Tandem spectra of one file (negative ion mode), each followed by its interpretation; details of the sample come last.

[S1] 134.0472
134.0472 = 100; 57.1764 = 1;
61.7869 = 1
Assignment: The ion is C5H4N5-. This scan alone may not settle the call. It comes off at 1.9 min. Collision energy 10.

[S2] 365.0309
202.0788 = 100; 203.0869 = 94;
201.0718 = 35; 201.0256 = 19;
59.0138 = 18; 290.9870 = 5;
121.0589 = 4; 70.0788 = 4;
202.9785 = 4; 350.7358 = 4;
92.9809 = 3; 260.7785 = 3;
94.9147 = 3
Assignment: By mass alone: 59.0138 C2H3O2-. Tentative formulas, best first: C22H12Cl2F-, score 0.13. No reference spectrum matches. It comes off at 1.9 min. Collision energy 40.

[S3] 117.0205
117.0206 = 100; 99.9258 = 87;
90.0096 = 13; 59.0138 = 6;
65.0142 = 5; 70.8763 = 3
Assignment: Likely inorganic or metal-containing ion. This scan alone may not settle the call. The spectrum may be mixed. It comes off at 1.8 min. Collision energy 50.

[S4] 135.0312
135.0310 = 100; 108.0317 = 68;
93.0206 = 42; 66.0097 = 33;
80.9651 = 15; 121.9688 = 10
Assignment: The ion is C5H3N4O-. The spectrum may be mixed. It comes off at 1.9 min. Collision energy 10.

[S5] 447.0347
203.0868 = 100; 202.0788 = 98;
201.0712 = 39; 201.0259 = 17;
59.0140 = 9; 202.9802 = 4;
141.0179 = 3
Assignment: By mass alone: 59.0140 C2H3O2-. Tentative formulas, best first: C17H12N4O9P-, score 0.46. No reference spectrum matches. It comes off at 1.9 min. Collision energy 40.

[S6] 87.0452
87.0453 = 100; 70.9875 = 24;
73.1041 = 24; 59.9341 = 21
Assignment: Tentative composition C4H7O2-. The spectrum may be mixed. It comes off at 1.8 min. Collision energy 30.

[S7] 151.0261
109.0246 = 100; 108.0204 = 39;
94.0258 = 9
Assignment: Ion C5H3N4O2-, likely [M-H]- of C5H4N4O2; structure open. Much of the strong signal is not assigned to this ion. It comes off at 1.8 min. Collision energy 40.

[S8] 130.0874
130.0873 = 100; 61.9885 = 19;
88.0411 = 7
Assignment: Tentative composition C6H12NO2-. This scan alone may not settle the call. It comes off at 1.9 min. Collision energy 20.

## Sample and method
Instrument: Thermo Orbitrap Exploris 120
Study design: Intestinal epithelial cell-specific TIGAR knockout mice were compared with floxed control mice to test whether accumulation of 6-phosphogluconate and lactate seen in TIGAR-knockout cells is conserved in vivo. Colon tissue from three mice per genotype was analysed by untargeted metabolomics.
Method: QC scan range m/z 70-1050
Run type: pooled QC
Sample: material: Colon; chromatography: HILIC; Atlantis Premier BEH Z-HILIC Column (2.1 × 100 mm, 1.7 μm)
Data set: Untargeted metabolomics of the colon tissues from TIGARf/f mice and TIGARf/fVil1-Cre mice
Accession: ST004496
